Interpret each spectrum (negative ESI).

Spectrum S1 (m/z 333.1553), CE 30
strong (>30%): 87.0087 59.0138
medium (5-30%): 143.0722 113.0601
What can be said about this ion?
Ion formula probably C15H25O8-. RT 3.8 min.

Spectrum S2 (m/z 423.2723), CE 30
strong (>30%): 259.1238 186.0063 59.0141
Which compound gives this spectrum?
Composition C22H40NaO6-; not identified further. This ion alone may not settle the call. The spectrum may be mixed. RT 3.8 min.

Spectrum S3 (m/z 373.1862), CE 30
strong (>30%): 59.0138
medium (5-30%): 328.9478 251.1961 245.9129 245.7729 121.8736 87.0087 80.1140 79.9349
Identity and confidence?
Composition C18H29O8-; not identified further. This scan alone may not settle the call. RT 3.8 min.

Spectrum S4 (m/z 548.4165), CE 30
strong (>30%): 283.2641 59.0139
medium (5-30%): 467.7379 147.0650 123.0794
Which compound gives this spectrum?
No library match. Formula candidates: C29H58NO8- (score 0.35, explains 56%). RT 3.8 min.

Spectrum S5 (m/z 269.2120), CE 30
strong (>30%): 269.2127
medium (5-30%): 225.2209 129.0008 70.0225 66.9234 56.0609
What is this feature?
Composition C16H29O3-; not identified further. This scan alone may not settle the call. The spectrum may be mixed. RT 3.8 min.

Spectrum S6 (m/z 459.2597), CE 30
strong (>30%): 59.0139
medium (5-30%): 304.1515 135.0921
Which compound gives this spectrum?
Ion formula probably C23H39O9-. This ion alone may not settle the call. The spectrum may be mixed. RT 3.8 min.

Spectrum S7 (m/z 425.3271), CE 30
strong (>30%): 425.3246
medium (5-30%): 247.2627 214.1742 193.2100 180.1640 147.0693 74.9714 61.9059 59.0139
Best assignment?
Ion formula probably C25H45O5-. This scan alone may not settle the call. The spectrum may be mixed. RT 3.8 min.

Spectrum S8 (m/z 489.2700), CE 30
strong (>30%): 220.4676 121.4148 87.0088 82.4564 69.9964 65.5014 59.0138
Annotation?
Ion formula probably C24H41O10-. This ion alone may not settle the call. Much of the strong signal is not assigned to this ion. The spectrum may be mixed. RT 3.8 min.

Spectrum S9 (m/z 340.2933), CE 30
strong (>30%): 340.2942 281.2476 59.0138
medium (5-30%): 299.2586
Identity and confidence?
Ion formula probably C21H39O3-. The selected precursor is its M+1 isotope peak. RT 3.8 min.

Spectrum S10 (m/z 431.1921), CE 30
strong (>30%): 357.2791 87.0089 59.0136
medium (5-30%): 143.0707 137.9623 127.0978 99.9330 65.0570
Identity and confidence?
Ion formula probably C20H31O10-. This scan alone may not settle the call. The spectrum may be mixed. RT 3.8 min.

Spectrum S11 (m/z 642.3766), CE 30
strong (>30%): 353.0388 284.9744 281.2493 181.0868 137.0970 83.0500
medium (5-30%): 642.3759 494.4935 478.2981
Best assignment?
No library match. No confident formula. RT 3.9 min.

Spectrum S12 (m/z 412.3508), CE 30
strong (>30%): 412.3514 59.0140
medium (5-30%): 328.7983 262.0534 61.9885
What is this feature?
Composition C25H47O4-; not identified further. The selected precursor is its M+1 isotope peak. RT 3.9 min.

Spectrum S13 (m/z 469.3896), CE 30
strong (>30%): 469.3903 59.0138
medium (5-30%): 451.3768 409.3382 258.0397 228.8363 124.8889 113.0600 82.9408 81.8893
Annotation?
Ion formula probably C28H53O5-. The spectrum may be mixed. RT 3.9 min.

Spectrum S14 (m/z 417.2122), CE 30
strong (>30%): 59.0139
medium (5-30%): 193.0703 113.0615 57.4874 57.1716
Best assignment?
Composition C20H33O9-; not identified further. The spectrum may be mixed. RT 3.8 min.

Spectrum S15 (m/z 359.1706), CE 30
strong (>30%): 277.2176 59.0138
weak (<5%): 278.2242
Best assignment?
Composition C17H27O8-; not identified further. This scan alone may not settle the call. Much of the strong signal is not assigned to this ion. The spectrum may be mixed. RT 3.8 min.

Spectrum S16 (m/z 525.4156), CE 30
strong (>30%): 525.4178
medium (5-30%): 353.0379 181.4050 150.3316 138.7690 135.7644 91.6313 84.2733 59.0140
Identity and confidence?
Ion formula probably C31H57O6-. This scan alone may not settle the call. The spectrum may be mixed. RT 3.8 min.

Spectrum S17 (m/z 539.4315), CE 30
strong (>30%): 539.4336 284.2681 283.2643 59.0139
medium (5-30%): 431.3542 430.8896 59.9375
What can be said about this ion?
Ion formula probably C32H59O6-. This scan alone may not settle the call. Much of the strong signal is not assigned to this ion. The spectrum may be mixed. RT 3.8 min.

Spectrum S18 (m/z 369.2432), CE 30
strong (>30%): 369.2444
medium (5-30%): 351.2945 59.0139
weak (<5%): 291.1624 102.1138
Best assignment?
Ion formula probably C24H33O3-. This scan alone may not settle the call. The spectrum may be mixed. RT 3.8 min.

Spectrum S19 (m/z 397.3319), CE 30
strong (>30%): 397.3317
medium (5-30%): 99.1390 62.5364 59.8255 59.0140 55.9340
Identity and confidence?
Composition C24H45O4-; not identified further. This scan alone may not settle the call. The spectrum may be mixed. RT 3.8 min.

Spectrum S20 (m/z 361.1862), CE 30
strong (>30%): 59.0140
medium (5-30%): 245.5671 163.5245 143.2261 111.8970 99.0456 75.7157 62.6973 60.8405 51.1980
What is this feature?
Composition C17H29O8-; not identified further. Much of the strong signal is not assigned to this ion. The spectrum may be mixed. RT 3.8 min.

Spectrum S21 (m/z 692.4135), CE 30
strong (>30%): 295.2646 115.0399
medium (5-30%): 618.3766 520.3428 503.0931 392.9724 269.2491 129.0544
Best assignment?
A weak lead: PC 24:2;O, C32H60NO9P, [M+CH3COO]-. RT 3.8 min.

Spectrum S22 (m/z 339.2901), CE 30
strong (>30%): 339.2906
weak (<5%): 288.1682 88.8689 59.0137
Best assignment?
Ion formula probably C21H39O3-. This scan alone may not settle the call. RT 3.8 min.

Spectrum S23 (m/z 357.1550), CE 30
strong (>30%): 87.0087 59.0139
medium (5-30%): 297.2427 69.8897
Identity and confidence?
Composition C17H25O8-; not identified further. This scan alone may not settle the call. The spectrum may be mixed. RT 3.8 min.

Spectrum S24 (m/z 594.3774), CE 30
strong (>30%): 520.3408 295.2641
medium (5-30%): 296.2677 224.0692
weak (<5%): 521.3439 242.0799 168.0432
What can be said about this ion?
A weak lead: LPC 19:1, C27H54NO7P, [M+CH3COO]-. RT 3.8 min.

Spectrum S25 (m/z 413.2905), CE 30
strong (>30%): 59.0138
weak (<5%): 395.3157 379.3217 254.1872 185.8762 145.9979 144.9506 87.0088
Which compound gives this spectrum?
Ion formula probably C23H41O6-. This scan alone may not settle the call. RT 3.8 min.

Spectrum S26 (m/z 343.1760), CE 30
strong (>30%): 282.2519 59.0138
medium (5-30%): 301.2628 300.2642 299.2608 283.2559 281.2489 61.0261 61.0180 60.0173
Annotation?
Composition C17H27O7-; not identified further. This scan alone may not settle the call. The spectrum may be mixed. RT 3.8 min.

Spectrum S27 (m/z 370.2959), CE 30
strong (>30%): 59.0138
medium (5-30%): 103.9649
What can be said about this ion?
Composition C21H40NO4-; not identified further. This scan alone may not settle the call. RT 3.8 min.

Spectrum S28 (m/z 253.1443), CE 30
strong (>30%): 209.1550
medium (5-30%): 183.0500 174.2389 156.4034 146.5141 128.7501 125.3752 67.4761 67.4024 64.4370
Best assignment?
Composition C14H21O4-; not identified further. This scan alone may not settle the call. The spectrum may be mixed. RT 3.8 min.

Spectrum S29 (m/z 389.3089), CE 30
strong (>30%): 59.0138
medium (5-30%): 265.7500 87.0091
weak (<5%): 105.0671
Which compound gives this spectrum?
Composition C21H42NO5-; not identified further. The selected precursor is its M+1 isotope peak. The spectrum may be mixed. RT 3.9 min.

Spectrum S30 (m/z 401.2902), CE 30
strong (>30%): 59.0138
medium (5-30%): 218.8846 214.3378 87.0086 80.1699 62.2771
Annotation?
Composition C22H41O6-; not identified further. The spectrum may be mixed. RT 3.8 min.

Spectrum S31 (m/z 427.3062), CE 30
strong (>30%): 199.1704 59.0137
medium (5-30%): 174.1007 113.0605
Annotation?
Ion formula probably C24H43O6-. The spectrum may be mixed. RT 3.9 min.

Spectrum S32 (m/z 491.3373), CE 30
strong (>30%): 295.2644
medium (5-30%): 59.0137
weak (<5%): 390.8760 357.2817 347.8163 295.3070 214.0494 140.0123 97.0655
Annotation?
Ion formula probably C29H47O6-. This ion alone may not settle the call. RT 3.8 min.

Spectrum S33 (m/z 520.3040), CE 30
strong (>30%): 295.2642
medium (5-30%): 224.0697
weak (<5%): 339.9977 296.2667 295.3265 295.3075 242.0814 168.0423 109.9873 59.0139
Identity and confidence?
Ion formula probably C25H47NO8P-. This ion alone may not settle the call. The spectrum may be mixed. RT 3.8 min.

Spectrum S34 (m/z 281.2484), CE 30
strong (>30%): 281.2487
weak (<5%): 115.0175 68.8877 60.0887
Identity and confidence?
Composition C18H33O2-; not identified further. This scan alone may not settle the call. RT 3.8 min.

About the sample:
Organism: Caenorhabditis elegans
Instrument: Thermo Orbitrap ID-X Tribrid
Preparation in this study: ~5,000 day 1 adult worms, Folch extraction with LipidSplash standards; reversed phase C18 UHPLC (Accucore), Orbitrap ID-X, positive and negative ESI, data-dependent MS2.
Run details: material: whole worms (day 1 adults); genotype: wild type; method: negative mode lipidomics, C18; time: day 1 adult; medium: NGM plates with OP50, 51 mM NaCl
Data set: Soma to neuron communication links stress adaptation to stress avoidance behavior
